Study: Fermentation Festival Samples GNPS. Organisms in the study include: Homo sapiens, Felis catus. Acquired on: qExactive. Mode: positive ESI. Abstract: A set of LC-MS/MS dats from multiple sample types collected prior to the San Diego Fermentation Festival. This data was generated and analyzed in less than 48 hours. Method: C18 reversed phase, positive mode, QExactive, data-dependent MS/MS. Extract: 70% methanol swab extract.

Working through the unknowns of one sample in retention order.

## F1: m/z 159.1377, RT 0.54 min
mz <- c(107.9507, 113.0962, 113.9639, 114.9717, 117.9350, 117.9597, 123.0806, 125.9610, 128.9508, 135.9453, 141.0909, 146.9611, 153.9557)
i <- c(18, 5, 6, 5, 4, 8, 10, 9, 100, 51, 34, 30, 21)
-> No formula scored well. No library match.

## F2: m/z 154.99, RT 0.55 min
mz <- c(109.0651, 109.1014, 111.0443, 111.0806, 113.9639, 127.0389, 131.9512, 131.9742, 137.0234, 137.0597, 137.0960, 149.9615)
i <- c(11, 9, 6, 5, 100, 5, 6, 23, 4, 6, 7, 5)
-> Likely inorganic or metal-containing ion.

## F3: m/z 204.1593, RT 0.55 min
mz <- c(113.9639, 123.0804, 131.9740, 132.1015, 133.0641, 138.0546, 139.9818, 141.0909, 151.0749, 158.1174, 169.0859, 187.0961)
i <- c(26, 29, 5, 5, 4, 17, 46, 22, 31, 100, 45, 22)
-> Low-mass fragments fit 158.1174 C8H16NO2+. No formula scored well. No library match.
